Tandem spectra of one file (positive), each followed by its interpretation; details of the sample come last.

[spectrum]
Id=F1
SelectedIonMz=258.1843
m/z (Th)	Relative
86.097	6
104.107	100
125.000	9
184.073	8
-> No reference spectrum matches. Formula: undetermined. Small ions: 104.107 C5H14NO+, 86.097 C5H12N+. Eluted at 509 s. Energy setting: 30.

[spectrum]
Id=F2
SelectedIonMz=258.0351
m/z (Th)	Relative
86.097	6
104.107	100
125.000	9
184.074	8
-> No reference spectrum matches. Formula: undetermined. The spectrum may be mixed. Eluted at 509 s. Energy setting: 30.

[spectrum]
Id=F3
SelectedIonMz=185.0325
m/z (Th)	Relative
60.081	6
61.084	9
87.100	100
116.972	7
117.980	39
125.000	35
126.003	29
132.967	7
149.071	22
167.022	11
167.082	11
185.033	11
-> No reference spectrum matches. Formula: undetermined. Mass differences fit H2O to 167.022. Eluted at 510 s. Energy setting: 30.

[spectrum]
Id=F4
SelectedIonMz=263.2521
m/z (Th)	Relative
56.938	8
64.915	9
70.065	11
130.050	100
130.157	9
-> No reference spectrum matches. Formula: undetermined. Eluted at 510 s. Energy setting: 30.

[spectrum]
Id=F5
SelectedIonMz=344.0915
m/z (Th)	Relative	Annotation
165.066	1	C8H9N2O2+
197.038	4	C8H9N2O2S+
225.070	3	C10H13N2O2S+
241.065	2	C10H13N2O3S+
269.059	9	C11H13N2O4S+
280.076	3	C12H14N3O3S+
298.087	2	C12H16N3O4S+
326.081	19	C13H16N3O5S+
344.091	100	C13H18N3O6S+ precursor
-> Tentative composition C13H18N3O6S+. This scan alone may not settle the call. (p = 0.71). Eluted at 510 s. Energy setting: 30.

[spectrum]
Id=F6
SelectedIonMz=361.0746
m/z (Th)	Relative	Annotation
185.042	7	C6H10NaO5+
199.022	36	C6H8NaO6+
361.074	100	C12H18NaO11+ precursor
-> Likely ascorbyl glucoside, O=C1OC(C(O)CO)C(O)=C1OC1OC(CO)C(O)C(O)C1O or a close isomer (C12H18O11, [M+Na]+). (p = 0.81). Eluted at 511 s. Energy setting: 30.
Chance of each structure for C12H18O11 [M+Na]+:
  ascorbyl glucoside, O=C1OC(C(O)CO)C(O)=C1OC1OC(CO)C(O)C(O)C1O (0.30)
  not listed (0.70)

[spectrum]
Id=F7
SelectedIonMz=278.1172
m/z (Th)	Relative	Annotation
87.027	6	C4H7S+
87.055	24	C3H7N2O+
97.076	14	C5H9N2+
99.092	19	C5H11N2+
119.053	4	C5H11OS+
133.061	10	C4H9N2O3+
147.048	42	C6H11O2S+
152.071	10	C8H10NO2+
163.090	14	C6H15N2OS+
164.074	4	C6H14NO2S+
167.081	4	C8H11N2O2+
169.097	9	C8H13N2O2+
186.088	19	C7H12N3O3+
194.093	6	C9H12N3O2+
195.077	14	C9H11N2O3+
196.108	10	C9H14N3O2+
197.092	29	C9H13N2O3+
212.103	12	C9H14N3O3+
214.119	88	C9H16N3O3+
216.069	21	C9H14NO3S+
233.096	4	C9H17N2O3S+
243.080	4	C10H15N2O3S+
260.107	26	C10H18N3O3S+
261.091	18	C10H17N2O4S+
278.117	100	C10H20N3O4S+ precursor
-> Ion C10H20N3O4S+, likely [M+H]+ of C10H19N3O4S; structure open. (p = 0.80). Eluted at 511 s. Energy setting: 30.

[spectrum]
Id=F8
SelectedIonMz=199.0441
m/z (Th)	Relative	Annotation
83.022	100
139.012	25	C3H4N2NaO3+
-> Likely Allantoic acid, NC(=O)NC(NC(N)=O)C(=O)O (C4H8N4O4, [M+Na]+). Class: Carboxylic acids and derivatives. (p = 0.87). Eluted at 512 s. Energy setting: 30.
Chance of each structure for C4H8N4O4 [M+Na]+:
  Allantoic acid, NC(=O)NC(NC(N)=O)C(=O)O (0.87)
  not listed (0.13)

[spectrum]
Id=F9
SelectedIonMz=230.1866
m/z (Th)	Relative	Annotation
72.081	20	C4H10N+
85.076	3	C4H9N2+
159.113	59	C7H15N2O2+
196.060	3
230.187	100	C11H24N3O2+ precursor
-> Tentative composition C11H24N3O2+. (p = 0.83). Eluted at 512 s. Energy setting: 30.

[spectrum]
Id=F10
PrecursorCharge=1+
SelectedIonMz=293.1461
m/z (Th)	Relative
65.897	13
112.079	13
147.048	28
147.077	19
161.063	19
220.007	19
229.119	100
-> Composition C10H21N4O6+; not identified further. This scan alone may not settle the call. Eluted at 512 s. Energy setting: 30.

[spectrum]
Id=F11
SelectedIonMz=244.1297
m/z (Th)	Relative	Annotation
70.065	100	C4H8N+
130.050	15	C5H8NO3+
147.077	55	C5H11N2O3+
227.103	11	C10H15N2O4+
244.130	68	C10H18N3O4+ precursor
-> Likely Pro-Gln, NC(=O)CCC(NC(=O)C1CCCN1)C(=O)O or a close isomer (C10H17N3O4, [M+H]+). Class: Carboxylic acids and derivatives. (p = 0.84). Eluted at 513 s. Energy setting: 30.
Chance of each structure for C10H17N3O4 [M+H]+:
  Pro-Gln, NC(=O)CCC(NC(=O)C1CCCN1)C(=O)O (0.84)
  not listed (0.16)

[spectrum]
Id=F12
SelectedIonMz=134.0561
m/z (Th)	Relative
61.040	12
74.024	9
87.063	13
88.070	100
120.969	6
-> Composition C3H8N3O3+; not identified further. Another ion of the same compound would help confirm this. Some main peaks are unassigned, so the spectrum may be mixed. Eluted at 514 s. Energy setting: 30.

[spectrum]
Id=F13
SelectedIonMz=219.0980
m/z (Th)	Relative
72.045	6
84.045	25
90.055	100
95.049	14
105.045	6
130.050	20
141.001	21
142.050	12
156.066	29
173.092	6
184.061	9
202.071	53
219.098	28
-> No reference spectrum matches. Formula: undetermined. Mass differences fit NH3 to 202.071, C5H7NO3 to 90.055. Small ions: 173.092 C7H13N2O3+, 156.066 C7H10NO3+, 142.050 C6H8NO3+, 130.050 C5H8NO3+, 95.049 C6H7O+, 90.055 C3H8NO2+, 84.045 C4H6NO+, 72.045 C3H6NO+. Eluted at 515 s. Energy setting: 30.

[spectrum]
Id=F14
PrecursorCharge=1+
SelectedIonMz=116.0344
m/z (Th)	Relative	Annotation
70.029	31	C3H4NO+
70.065	52
74.024	94	C2H4NO2+
88.039	72	C3H6NO2+
98.024	7	C4H4NO2+
99.008	31	C4H3O3+
116.034	100	C4H6NO3+ precursor
-> Composition C4H6NO3+; not identified further. Class: Carboxylic acids and derivatives. (p = 1.00). Eluted at 515 s. Energy setting: 30.
Chance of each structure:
  Aspartic acid, NC(CC(=O)O)C(=O)O as [M+H-H2O]+ (0.30)
  3-aminooxolane-2,5-dione, NC1CC(=O)OC1=O as [M+H]+ (0.08)
  not listed (0.62)

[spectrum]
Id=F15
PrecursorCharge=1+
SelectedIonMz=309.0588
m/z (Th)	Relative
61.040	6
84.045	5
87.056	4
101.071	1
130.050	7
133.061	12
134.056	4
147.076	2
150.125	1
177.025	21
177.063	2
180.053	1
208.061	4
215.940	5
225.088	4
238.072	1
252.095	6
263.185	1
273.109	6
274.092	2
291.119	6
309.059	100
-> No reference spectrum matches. Formula: undetermined. Small ions: 147.076 C5H11N2O3+, 130.050 C5H8NO3+, 101.071 C4H9N2O+, 87.056 C3H7N2O+, 84.045 C4H6NO+. Eluted at 516 s. Energy setting: 30.

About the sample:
Source: Arabidopsis thaliana
Mass spectrometer: Thermo Q Exactive HF hybrid Orbitrap
This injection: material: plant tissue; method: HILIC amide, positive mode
Study: Arabidopsis Nit1 knockout metabolomics
